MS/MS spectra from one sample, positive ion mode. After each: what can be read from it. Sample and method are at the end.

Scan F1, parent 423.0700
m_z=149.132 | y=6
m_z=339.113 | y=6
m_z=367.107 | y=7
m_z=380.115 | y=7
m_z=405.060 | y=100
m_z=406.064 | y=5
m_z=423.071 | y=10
Neutral losses: H2O to 405.060. Small ions: 149.132 C11H17+. Formula candidates: C22H20BrN2O2+ 0.26; C14H19N2O11S+ 0.11. Elutes at 2772 s.

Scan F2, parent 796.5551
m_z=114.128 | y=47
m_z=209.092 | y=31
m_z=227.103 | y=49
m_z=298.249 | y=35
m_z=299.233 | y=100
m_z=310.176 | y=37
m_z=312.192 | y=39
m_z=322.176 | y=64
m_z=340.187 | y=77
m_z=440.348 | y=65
Small ions: 114.128 C7H16N+. Elutes at 2785 s.

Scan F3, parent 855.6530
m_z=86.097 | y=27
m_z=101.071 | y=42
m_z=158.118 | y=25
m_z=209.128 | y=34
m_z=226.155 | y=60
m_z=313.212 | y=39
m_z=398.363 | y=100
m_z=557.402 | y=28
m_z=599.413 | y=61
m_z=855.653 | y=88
Small ions: 101.071 C4H9N2O+, 86.097 C5H12N+. Elutes at 2748 s.

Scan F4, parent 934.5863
m_z=299.233 | y=30
m_z=329.113 | y=44
m_z=347.124 | y=100
m_z=365.134 | y=24
m_z=414.202 | y=33
m_z=439.364 | y=21
m_z=440.348 | y=41 | label=C22H44N6O3+•
m_z=442.197 | y=24
m_z=460.208 | y=55
m_z=478.218 | y=32
[M+H]+ of C47H79N7O12; a weak lead is Aspercryptin, CCCCCCCCCCC(CO)NC(=O)C(CC(N)=O)NC(=O)C(CCCCCC)NC(=O)C(NC(=O)C(NC(=O)C(CO)N1Cc2c(cc(O)c(C)c2OC)C1=O)C(C)O)C(C)CC or something close to it. Class: Carboxylic acids and derivatives. Elutes at 2780 s.
Possible structures for C47H79N7O12 [M+H]+ (probability): Aspercryptin, CCCCCCCCCCC(CO)NC(=O)C(CC(N)=O)NC(=O)C(CCCCCC)NC(=O)C(NC(=O)C(NC(=O)C(CO)N1Cc2c(cc(O)c(C)c2OC)C1=O)C(C)O)C(C)CC, p=0.63 | none of these, p=0.37

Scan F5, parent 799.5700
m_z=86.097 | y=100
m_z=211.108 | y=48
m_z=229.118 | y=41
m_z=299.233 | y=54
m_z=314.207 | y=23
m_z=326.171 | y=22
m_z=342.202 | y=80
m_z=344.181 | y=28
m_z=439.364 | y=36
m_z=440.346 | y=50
Small ions: 86.097 C5H12N+. Elutes at 2759 s.

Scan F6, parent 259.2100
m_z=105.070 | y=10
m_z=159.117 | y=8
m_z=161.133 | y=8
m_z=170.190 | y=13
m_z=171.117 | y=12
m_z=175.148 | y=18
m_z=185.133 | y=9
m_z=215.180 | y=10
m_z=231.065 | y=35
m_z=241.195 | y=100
No annotation. Elutes at 2751 s.

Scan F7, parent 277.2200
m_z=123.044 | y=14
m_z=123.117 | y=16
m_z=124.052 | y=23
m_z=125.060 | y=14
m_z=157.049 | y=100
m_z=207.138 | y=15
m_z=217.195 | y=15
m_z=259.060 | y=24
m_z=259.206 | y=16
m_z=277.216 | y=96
Unknown. Elutes at 2787 s.

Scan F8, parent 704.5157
m_z=57.071 | y=7 | label=C4H9+
m_z=71.086 | y=14 | label=C5H11+
m_z=73.066 | y=7 | label=C4H9O+
m_z=85.102 | y=23 | label=C6H13+
m_z=87.045 | y=12 | label=C4H7O2+
m_z=89.060 | y=100 | label=C4H9O2+
m_z=117.091 | y=11 | label=C6H13O2+
m_z=133.086 | y=71 | label=C6H13O3+
m_z=177.112 | y=22 | label=C8H17O4+
m_z=317.211 | y=11
[M+NH4]+ of C34H70O13; a weak lead is CCCCCCCCCCOCCOCCOCCOCCOCCOCCOCCOCCOCCOCCOCCOCCO or something close to it. Class: Organooxygen compounds. Elutes at 2743 s.
Possible structures for C34H70O13 [M+NH4]+ (probability): CCCCCCCCCCOCCOCCOCCOCCOCCOCCOCCOCCOCCOCCOCCOCCO, p=0.53 | none of these, p=0.47

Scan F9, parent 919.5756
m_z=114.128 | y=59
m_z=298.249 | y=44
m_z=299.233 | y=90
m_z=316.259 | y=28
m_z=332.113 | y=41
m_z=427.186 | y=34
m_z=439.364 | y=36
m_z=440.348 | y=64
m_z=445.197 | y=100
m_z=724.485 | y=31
Small ions: 114.128 C7H16N+. Elutes at 2765 s.

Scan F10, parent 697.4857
m_z=114.128 | y=100 | label=C7H16N+
m_z=184.206 | y=13 | label=C12H26N+
m_z=202.217 | y=17 | label=C12H28NO+
m_z=256.165 | y=9
m_z=298.249 | y=21
m_z=299.233 | y=61
m_z=316.259 | y=10
m_z=440.348 | y=15 | label=C22H44N6O3+•
m_z=679.475 | y=17
m_z=680.459 | y=57
Best ion formula, uncertain: C35H65N6O8+. Elutes at 2788 s.

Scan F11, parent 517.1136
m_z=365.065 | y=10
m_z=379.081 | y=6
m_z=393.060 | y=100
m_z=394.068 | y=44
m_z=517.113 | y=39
Likely formula C28H20O10 ([M+H]+, ion C28H21O10+). Elutes at 2756 s.

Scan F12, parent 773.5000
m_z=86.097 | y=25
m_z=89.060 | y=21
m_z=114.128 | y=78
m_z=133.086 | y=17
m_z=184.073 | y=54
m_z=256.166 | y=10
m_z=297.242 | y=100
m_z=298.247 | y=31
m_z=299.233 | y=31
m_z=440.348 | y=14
Small ions: 133.086 C6H13O3+, 114.128 C7H16N+, 89.060 C4H9O2+, 86.097 C5H12N+. Elutes at 2747 s.

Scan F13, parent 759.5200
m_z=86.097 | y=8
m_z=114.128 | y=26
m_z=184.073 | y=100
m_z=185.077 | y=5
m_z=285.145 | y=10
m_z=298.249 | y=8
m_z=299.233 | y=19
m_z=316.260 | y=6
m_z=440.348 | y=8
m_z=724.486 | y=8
Small ions: 114.128 C7H16N+, 86.097 C5H12N+. Elutes at 2778 s.

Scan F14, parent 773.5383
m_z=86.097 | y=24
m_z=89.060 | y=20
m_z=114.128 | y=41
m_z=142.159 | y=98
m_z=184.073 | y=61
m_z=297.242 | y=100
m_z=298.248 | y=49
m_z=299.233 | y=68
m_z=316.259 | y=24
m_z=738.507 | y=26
Small ions: 142.159 C9H20N+, 114.128 C7H16N+, 89.060 C4H9O2+, 86.097 C5H12N+. Elutes at 2795 s.

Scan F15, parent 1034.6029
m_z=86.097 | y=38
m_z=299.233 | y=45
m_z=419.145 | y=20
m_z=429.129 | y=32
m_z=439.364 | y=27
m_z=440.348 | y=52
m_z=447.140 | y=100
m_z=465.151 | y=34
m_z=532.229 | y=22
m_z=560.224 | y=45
Small ions: 86.097 C5H12N+. Elutes at 2794 s.

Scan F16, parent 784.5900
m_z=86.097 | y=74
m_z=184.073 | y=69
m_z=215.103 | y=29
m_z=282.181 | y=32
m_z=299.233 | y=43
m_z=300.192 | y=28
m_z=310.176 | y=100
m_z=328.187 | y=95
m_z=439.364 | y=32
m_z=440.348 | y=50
Small ions: 86.097 C5H12N+. Elutes at 2745 s.

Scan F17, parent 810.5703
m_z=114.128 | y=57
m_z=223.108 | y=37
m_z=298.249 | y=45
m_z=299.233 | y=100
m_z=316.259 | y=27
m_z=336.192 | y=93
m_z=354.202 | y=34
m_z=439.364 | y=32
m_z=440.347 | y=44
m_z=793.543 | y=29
Small ions: 114.128 C7H16N+. Elutes at 2764 s.

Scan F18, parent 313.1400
m_z=67.055 | y=21 | label=C5H7+
m_z=81.070 | y=26 | label=C6H9+
m_z=91.055 | y=100 | label=C7H7+
m_z=93.070 | y=11 | label=C7H9+
m_z=123.117 | y=28 | label=C9H15+
m_z=149.023 | y=50 | label=C8H5O3+
m_z=163.148 | y=12 | label=C12H19+
m_z=207.138 | y=13 | label=C13H19O2+
m_z=217.195 | y=14
m_z=277.216 | y=34
Best ion formula, uncertain: C14H21N2O6+. This spectrum alone may not be enough to confirm it. Elutes at 2761 s.

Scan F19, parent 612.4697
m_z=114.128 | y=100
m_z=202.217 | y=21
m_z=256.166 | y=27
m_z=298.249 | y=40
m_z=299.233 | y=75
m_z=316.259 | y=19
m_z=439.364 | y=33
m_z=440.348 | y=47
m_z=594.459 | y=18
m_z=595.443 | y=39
Small ions: 114.128 C7H16N+. Elutes at 2785 s.

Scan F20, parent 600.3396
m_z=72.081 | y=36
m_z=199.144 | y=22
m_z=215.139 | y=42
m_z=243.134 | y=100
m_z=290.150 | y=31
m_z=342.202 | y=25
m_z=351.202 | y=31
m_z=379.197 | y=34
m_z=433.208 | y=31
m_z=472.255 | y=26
Small ions: 72.081 C4H10N+. Elutes at 2731 s.

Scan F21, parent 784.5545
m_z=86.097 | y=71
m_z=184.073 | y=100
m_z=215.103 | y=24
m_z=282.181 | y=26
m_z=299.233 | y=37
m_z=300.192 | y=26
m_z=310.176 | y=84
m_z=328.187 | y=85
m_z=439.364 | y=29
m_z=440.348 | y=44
Small ions: 86.097 C5H12N+. Elutes at 2775 s.

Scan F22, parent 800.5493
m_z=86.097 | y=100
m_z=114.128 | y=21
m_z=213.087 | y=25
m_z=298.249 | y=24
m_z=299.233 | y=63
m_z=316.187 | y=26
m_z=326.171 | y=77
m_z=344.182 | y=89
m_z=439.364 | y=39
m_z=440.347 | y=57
Small ions: 114.128 C7H16N+, 86.097 C5H12N+. Elutes at 2781 s.

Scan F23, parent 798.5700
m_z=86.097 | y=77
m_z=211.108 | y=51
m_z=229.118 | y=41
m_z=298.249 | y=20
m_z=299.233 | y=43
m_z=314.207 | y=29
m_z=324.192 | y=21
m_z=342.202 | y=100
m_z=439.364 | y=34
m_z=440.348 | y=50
Small ions: 86.097 C5H12N+. Elutes at 2760 s.

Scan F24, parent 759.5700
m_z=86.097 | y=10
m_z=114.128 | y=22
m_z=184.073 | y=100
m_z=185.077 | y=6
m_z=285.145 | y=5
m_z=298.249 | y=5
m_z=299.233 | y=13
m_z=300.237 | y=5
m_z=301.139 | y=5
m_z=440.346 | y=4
Tentatively the lipid PC 34:2 (C42H80NO8P, [M+H]+). What was isolated is the M+1 isotope of that ion. Elutes at 2751 s.

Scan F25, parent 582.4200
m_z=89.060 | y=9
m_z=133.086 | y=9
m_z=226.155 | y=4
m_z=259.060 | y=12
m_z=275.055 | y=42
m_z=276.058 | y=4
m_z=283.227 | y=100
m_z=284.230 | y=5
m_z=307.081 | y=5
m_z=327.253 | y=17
Small ions: 133.086 C6H13O3+, 89.060 C4H9O2+. Elutes at 2743 s.

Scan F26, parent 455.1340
m_z=151.075 | y=100 | label=C9H11O2+
m_z=179.070 | y=61 | label=C10H11O3+
m_z=277.071 | y=7
m_z=437.123 | y=5
Likely formula C24H22O9 ([M+H]+, ion C24H23O9+). Elutes at 2761 s.

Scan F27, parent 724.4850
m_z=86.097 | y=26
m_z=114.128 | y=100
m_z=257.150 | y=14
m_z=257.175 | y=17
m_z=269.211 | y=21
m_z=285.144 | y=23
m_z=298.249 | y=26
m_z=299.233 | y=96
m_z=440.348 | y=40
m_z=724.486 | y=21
Small ions: 114.128 C7H16N+, 86.097 C5H12N+. Elutes at 2783 s.

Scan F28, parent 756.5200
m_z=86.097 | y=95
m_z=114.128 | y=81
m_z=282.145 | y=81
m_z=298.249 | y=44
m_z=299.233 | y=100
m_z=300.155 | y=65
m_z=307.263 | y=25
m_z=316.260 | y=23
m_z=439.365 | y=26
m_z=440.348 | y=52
Small ions: 114.128 C7H16N+, 86.097 C5H12N+. Elutes at 2776 s.

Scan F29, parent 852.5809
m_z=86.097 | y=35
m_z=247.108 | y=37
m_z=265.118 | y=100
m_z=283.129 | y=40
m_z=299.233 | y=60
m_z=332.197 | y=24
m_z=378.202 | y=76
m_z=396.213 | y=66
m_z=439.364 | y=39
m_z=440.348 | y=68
Small ions: 86.097 C5H12N+. Elutes at 2729 s.

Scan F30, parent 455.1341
m_z=151.075 | y=100 | label=C9H11O2+
m_z=178.063 | y=12 | label=C10H10O3+•
m_z=179.070 | y=67 | label=C10H11O3+
m_z=229.086 | y=6 | label=C14H13O3+
m_z=257.081 | y=7 | label=C15H13O4+
m_z=277.071 | y=11 | label=C14H13O6+
m_z=287.091 | y=6 | label=C16H15O5+
m_z=315.086 | y=8 | label=C17H15O6+
m_z=437.123 | y=8 | label=C24H21O8+ (H2O lost)
m_z=455.134 | y=8 | label=precursor
Likely formula C24H22O9 ([M+H]+, ion C24H23O9+). Elutes at 2729 s.

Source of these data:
Sample origin: Aspergillus nidulans
Instrument: Q Exactive
Preparation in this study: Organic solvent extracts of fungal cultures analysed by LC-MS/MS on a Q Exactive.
Strain: FGSC A4
Extract: organic solvent extract
Genotype: rpdA knockdown
Data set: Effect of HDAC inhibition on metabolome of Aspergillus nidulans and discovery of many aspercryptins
